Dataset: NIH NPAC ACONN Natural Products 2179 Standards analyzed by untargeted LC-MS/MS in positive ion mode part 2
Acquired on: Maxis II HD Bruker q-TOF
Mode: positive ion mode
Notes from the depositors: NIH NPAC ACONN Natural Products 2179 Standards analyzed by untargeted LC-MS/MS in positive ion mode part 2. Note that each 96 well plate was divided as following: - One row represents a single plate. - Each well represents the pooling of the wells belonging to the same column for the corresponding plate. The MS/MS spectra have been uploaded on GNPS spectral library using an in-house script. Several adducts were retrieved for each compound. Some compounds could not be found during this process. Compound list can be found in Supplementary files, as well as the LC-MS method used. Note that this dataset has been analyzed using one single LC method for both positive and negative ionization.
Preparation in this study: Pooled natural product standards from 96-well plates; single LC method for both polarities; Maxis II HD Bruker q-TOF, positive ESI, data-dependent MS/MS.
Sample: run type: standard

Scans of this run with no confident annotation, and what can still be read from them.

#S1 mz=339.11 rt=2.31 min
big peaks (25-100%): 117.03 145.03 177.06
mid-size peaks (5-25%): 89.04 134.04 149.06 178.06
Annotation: [M+H-H2O]+ of C16H20O9; a weak lead is HY-N2723, COc1cc(C=CC(=O)OCC2OC(O)C(O)C(O)C2O)ccc1O or something close to it. Class: Cinnamic acids and derivatives. Confidence 0.50.
Chance of each structure for C16H20O9 [M+H-H2O]+: HY-N2723, COc1cc(C=CC(=O)OCC2OC(O)C(O)C(O)C2O)ccc1O 19%; Feruloyl Hexoside, COc1cc(C=CC(=O)OC2OC(CO)C(O)C(O)C2O)ccc1O 14%; other 67%

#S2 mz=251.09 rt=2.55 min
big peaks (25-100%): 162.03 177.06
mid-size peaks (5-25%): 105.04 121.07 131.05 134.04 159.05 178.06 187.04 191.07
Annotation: Tentatively methyl 3-(6-hydroxy-7-methoxy-1-benzofuran-5-yl)propanoate, COC(=O)CCc1cc2ccoc2c(OC)c1O (C13H14O5, [M+H]+). Confidence 0.67.
Chance of each structure for C13H14O5 [M+H]+: methyl 3-(6-hydroxy-7-methoxy-1-benzofuran-5-yl)propanoate, COC(=O)CCc1cc2ccoc2c(OC)c1O 67%; methyl 3-(7-hydroxy-4-methoxy-1-benzofuran-6-yl)propanoate, COC(=O)CCc1cc(OC)c2ccoc2c1O 4%; other 29%

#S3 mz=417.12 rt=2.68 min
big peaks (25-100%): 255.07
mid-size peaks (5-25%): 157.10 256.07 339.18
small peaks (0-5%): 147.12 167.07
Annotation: Ion C21H21O9+, likely [M+H]+ of C21H20O9; structure open. Confidence 0.73.

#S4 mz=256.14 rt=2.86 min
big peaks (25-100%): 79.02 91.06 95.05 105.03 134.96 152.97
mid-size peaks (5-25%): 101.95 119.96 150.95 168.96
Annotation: Best ion formula, uncertain: C16H18NO2+. Confidence 0.71.

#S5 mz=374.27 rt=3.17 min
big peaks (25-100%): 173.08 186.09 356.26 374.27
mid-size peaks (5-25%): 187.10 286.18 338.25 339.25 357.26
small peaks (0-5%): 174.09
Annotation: Best ion formula, uncertain: C23H36NO3+. Confidence 0.77.

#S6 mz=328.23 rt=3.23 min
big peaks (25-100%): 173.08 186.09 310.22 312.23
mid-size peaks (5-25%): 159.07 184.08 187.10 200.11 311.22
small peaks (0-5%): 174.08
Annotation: Ion C21H30NO2+, likely [M+H]+ of C21H29NO2; structure open. Confidence 0.74.

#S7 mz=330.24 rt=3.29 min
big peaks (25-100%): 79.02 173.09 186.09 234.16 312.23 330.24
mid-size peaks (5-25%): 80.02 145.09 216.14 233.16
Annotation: Best ion formula, uncertain: C21H32NO2+. Confidence 0.56.

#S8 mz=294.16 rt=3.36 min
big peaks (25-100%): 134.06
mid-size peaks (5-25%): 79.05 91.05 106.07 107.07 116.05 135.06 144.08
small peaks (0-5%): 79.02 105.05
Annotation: Likely N-[2-(1H-indol-3-yl)ethyl]-2-(methylamino)benzamide, CNc1ccccc1C(=O)NCCc1c[nH]c2ccccc12 (C18H19N3O, [M+H]+). Class: Indoles and derivatives. Confidence 0.76.
Chance of each structure for C18H19N3O [M+H]+: N-[2-(1H-indol-3-yl)ethyl]-2-(methylamino)benzamide, CNc1ccccc1C(=O)NCCc1c[nH]c2ccccc12 76%; other 24%

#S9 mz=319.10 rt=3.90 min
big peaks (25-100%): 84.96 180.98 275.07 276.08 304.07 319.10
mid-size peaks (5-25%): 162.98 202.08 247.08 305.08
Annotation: Ion C20H15O4+, likely [M+H]+ of C20H14O4; structure open. Class: Angucyclines. Confidence 0.89.
